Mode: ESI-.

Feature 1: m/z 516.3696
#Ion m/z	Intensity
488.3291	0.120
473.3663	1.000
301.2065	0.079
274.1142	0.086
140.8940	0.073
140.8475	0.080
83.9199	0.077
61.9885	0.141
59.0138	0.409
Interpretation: Tentative composition C31H50NO5-. Collision energy 27.5.

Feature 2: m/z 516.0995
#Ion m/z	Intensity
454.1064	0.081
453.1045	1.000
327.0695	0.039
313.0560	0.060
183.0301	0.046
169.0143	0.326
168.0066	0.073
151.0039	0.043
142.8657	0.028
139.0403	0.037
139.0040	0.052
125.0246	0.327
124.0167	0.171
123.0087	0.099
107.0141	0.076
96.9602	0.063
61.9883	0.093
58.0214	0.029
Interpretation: Tentative composition C20H22NO15-. Collision energy 27.5.

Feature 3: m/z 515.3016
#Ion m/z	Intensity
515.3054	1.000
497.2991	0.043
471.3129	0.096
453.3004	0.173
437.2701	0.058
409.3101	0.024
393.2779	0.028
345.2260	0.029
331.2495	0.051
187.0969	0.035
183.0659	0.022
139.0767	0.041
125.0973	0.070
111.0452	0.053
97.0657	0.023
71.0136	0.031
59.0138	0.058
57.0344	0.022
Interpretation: Mass differences fit CO2 to 471.3129. Fragments with one fitting formula: 139.0767 C8H11O2-, 125.0973 C8H13O-, 111.0452 C6H7O2-, 97.0657 C6H9O-, 71.0136 C3H3O2-, 59.0138 C2H3O2-, 57.0344 C3H5O-. Collision energy 27.5.

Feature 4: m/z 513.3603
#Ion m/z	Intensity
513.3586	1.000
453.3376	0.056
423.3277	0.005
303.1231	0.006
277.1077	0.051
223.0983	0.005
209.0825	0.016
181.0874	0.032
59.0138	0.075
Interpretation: Candidate ion formulas, none certain: C32H49O5-, score 0.43. Fragments with one fitting formula: 59.0138 C2H3O2-. Collision energy 27.5.

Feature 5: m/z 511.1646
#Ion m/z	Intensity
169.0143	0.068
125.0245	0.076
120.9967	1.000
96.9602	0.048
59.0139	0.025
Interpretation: Candidate ion formulas, none certain: C24H31O10S-, score 0.21. Fragments with one fitting formula: 125.0245 C6H5O3-. Collision energy 27.5.

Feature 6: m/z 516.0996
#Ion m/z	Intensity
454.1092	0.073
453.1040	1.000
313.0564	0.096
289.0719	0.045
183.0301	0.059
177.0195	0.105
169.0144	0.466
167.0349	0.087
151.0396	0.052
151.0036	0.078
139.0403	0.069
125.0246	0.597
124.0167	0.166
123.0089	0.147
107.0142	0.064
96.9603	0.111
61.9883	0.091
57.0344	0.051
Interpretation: Tentative composition C20H22NO15-. Collision energy 27.5.
Assigned peaks: 57.0344: C3H5O-; 124.0167: C6H4O3-•; 125.0246: C6H5O3-; 139.0403: C7H7O3-; 151.0396: C8H7O3-; 167.0349: C8H7O4-; 169.0144: C7H5O5-; 177.0195: C9H5O4-; 183.0301: C8H7O5-; 289.0719: C15H13O6-; 313.0564: C13H13O9-

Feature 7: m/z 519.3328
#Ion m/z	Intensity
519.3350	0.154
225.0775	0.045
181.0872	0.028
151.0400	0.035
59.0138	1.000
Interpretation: Tentative composition C30H47O7-. Collision energy 27.5.
Assigned peaks: 59.0138: C2H3O2-; 225.0775: C11H13O5-; 519.3350: precursor

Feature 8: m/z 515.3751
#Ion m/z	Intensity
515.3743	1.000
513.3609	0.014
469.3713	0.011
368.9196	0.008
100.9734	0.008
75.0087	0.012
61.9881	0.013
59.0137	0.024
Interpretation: Tentative composition C32H51O5-. Collision energy 27.5.

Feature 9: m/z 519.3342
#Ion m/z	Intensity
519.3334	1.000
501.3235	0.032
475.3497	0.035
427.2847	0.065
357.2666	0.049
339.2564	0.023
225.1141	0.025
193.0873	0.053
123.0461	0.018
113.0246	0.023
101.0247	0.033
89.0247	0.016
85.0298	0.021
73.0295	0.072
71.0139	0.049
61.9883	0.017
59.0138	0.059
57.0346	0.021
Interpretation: Candidate ion formulas, none certain: C31H43N4O3-, score 0.65. Assuming C31H43N4O3-: fragments: 501.3235 C31H41N4O2-, 357.2666 C21H33N4O-, 339.2564 C21H31N4-, 225.1141 C13H13N4-, 193.0873 C11H13O3-, 123.0461 C7H7O2-, 113.0246 C5H5O3-, 101.0247 C4H5O3-, 89.0247 C3H5O3-, 85.0298 C4H5O2-, 73.0295 C3H5O2-, 71.0139 C3H3O2-, 59.0138 C2H3O2-, 57.0346 C3H5O-. Mass differences fit H2O to 501.3235. Collision energy 27.5.

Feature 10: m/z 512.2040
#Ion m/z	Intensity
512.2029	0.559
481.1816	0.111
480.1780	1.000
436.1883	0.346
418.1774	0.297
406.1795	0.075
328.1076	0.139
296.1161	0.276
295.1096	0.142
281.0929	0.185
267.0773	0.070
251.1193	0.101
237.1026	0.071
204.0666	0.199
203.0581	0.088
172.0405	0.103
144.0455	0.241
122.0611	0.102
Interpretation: Mass differences fit CH4O to 480.1780. Fragments with one fitting formula: 122.0611 C7H8NO-. Collision energy 27.5.

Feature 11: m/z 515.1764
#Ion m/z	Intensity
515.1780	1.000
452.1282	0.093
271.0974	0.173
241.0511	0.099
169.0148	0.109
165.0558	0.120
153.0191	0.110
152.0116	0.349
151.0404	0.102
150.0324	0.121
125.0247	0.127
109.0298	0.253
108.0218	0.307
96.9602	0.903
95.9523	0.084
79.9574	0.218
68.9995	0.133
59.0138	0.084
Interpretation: Fragments with one fitting formula: 125.0247 C6H5O3-, 109.0298 C6H5O2-, 59.0138 C2H3O2-. Collision energy 27.5.

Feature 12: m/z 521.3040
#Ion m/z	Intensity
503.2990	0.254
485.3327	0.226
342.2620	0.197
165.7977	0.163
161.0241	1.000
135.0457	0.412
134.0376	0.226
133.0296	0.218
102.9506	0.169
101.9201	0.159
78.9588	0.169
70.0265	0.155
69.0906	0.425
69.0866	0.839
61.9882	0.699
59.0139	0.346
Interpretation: Tentative composition C30H46ClO5-. Collision energy 27.5.

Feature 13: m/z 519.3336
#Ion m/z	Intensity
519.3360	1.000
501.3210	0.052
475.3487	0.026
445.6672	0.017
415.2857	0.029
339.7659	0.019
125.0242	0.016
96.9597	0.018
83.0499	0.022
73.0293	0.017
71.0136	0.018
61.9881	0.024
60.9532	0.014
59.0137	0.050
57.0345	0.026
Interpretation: Tentative composition C30H47O7-. Collision energy 27.5.
Assigned peaks: 57.0345: C3H5O-; 59.0137: C2H3O2-; 71.0136: C3H3O2-; 73.0293: C3H5O2-; 83.0499: C5H7O-; 125.0242: C6H5O3-; 415.2857: C26H39O4-; 501.3210: C30H45O6- loss of H2O; 519.3360: precursor

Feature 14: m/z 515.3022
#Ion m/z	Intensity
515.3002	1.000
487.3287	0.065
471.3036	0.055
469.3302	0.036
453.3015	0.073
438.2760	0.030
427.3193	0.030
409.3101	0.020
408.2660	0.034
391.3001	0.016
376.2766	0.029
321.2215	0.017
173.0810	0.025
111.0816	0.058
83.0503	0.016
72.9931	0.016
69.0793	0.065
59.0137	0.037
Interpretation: Composition C30H43O7-; not identified further. Collision energy 27.5.

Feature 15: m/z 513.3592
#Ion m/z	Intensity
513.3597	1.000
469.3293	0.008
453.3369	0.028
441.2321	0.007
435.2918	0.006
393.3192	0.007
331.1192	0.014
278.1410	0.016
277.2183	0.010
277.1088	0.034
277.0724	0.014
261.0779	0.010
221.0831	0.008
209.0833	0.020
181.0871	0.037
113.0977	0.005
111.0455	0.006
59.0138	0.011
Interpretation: Tentative composition C32H49O5-. Collision energy 27.5.
Assigned peaks: 59.0138: C2H3O2-; 111.0455: C6H7O2-; 113.0977: C7H13O-; 181.0871: C10H13O3-; 221.0831: C12H13O4-; 261.0779: C14H13O5-; 277.1088: C15H17O5-; 277.2183: C18H29O2-; 435.2918: C29H39O3- loss of C3H10O2; 453.3369: C30H45O3- loss of C2H4O2; 513.3597: precursor

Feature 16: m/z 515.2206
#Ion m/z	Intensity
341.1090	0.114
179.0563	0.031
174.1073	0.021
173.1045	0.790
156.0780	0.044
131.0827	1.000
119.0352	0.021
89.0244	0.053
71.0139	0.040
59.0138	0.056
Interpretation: Candidate ion formulas, none certain: C18H35N4O13-, score 0.62. Assuming C18H35N4O13-: fragment formulas: 341.1090 C12H21O11-, 173.1045 C6H13N4O2-, 156.0780 C6H10N3O2-, 131.0827 C5H11N2O2-, 89.0244 C3H5O3-, 71.0139 C3H3O2-, 59.0138 C2H3O2-. Collision energy 27.5.

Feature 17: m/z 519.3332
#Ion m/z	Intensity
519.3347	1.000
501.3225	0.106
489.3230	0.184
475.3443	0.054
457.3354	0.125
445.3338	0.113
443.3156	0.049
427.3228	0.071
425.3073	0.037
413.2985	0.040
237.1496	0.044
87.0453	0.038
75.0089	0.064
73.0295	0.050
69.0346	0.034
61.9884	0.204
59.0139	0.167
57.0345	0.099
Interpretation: Composition C30H47O7-; not identified further. Collision energy 27.5.
Assigned peaks: 57.0345: C3H5O-; 59.0139: C2H3O2-; 69.0346: C4H5O-; 73.0295: C3H5O2-; 75.0089: C2H3O3-; 87.0453: C4H7O2-; 237.1496: C14H21O3-; 425.3073: C28H41O3- loss of C2H6O4; 427.3228: C28H43O3- loss of C2H4O4; 443.3156: C28H43O4- loss of C2H4O3; 445.3338: C28H45O4- loss of C2H2O3; 475.3443: C29H47O5- loss of CO2; 489.3230: C29H45O6- loss of CH2O; 501.3225: C30H45O6- loss of H2O; 519.3347: precursor

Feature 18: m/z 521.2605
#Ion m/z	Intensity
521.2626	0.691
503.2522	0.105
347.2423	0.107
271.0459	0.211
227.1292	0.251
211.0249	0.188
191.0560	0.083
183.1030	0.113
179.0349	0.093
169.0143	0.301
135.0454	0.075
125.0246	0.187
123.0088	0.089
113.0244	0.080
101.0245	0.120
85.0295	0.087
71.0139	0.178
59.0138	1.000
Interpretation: Ion C24H41O12-, likely [M-H]- of C24H42O12; structure open. Collision energy 27.5.
Assigned peaks: 59.0138: C2H3O2-; 71.0139: C3H3O2-; 85.0295: C4H5O2-; 101.0245: C4H5O3-; 113.0244: C5H5O3-; 125.0246: C6H5O3-; 135.0454: C8H7O2-; 169.0143: C7H5O5-; 179.0349: C9H7O4-; 183.1030: C10H15O3-; 191.0560: C7H11O6-; 211.0249: C9H7O6-; 227.1292: C12H19O4-; 271.0459: C11H11O8-; 503.2522: C24H39O11- loss of H2O; 521.2626: precursor

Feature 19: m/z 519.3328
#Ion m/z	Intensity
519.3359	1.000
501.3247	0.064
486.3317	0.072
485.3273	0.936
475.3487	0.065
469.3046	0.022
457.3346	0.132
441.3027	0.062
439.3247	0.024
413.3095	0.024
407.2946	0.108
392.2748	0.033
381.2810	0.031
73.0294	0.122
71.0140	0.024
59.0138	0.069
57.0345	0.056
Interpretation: Composition C30H47O7-; not identified further. Collision energy 27.5.

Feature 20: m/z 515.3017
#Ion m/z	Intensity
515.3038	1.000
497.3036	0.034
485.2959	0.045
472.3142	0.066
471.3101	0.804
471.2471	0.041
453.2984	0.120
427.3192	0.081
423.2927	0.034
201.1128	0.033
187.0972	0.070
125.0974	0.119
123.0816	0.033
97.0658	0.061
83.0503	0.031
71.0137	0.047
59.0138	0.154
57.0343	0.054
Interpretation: Ion C30H43O7-, likely [M-H]- of C30H44O7; structure open. Collision energy 27.5.

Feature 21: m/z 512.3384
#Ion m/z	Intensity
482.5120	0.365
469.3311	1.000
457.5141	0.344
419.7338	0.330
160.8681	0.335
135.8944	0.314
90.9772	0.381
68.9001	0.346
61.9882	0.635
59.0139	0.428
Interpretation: Tentative composition C31H46NO5-. Collision energy 27.5.

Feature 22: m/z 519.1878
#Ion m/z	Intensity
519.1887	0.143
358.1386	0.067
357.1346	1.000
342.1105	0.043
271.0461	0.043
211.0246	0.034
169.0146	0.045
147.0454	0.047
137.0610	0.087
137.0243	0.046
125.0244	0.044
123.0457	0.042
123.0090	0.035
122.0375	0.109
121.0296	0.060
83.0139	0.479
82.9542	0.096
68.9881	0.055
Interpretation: [M-H]- of C26H32O11; a weak lead is Styraxlignolide c, COc1ccc(CC2C(=O)OCC2Cc2ccc(OC3OC(CO)C(O)C(O)C3O)c(OC)c2)cc1O or something close to it. Class: Lignan glycosides. Collision energy 27.5.
Assigned peaks: 83.0139: C4H3O2-; 121.0296: C7H5O2-; 122.0375: C7H6O2-•; 123.0457: C7H7O2-; 125.0244: C6H5O3-; 137.0243: C7H5O3-; 137.0610: C8H9O2-; 147.0454: C9H7O2-; 169.0146: C7H5O5-; 271.0461: C11H11O8-; 357.1346: C20H21O6-; 519.1887: precursor

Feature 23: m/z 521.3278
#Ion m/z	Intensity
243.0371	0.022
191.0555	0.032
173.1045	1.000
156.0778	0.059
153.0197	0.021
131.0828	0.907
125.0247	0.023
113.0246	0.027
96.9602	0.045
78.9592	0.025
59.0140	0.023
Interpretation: Fragments with one fitting formula: 173.1045 C6H13N4O2-, 156.0778 C6H10N3O2-, 131.0828 C5H11N2O2-. Collision energy 27.5.

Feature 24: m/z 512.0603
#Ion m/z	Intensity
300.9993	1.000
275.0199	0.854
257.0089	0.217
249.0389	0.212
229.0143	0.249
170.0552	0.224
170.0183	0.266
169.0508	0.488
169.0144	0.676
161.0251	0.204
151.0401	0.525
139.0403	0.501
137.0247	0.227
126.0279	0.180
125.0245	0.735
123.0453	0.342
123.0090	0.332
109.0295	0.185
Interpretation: Fragments with one fitting formula: 169.0508 C8H9O4-, 139.0403 C7H7O3-, 125.0245 C6H5O3-, 123.0453 C7H7O2-, 109.0295 C6H5O2-. Collision energy 27.5.

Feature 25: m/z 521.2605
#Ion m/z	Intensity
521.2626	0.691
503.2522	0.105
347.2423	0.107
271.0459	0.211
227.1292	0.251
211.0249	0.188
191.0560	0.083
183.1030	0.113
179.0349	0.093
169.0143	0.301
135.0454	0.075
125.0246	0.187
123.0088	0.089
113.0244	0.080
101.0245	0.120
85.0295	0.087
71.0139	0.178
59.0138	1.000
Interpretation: Ion C24H41O12-, likely [M-H]- of C24H42O12; structure open. Collision energy 27.5.
Assigned peaks: 59.0138: C2H3O2-; 71.0139: C3H3O2-; 85.0295: C4H5O2-; 101.0245: C4H5O3-; 113.0244: C5H5O3-; 125.0246: C6H5O3-; 135.0454: C8H7O2-; 169.0143: C7H5O5-; 179.0349: C9H7O4-; 183.1030: C10H15O3-; 191.0560: C7H11O6-; 211.0249: C9H7O6-; 227.1292: C12H19O4-; 271.0459: C11H11O8-; 503.2522: C24H39O11- loss of H2O; 521.2626: precursor

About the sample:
Study organism: Callistemon rigidus
Mass spectrometer: Q Exactive
Study: Reference metabolome of Callistemon rigidus, several tissues, redundant spectra removed
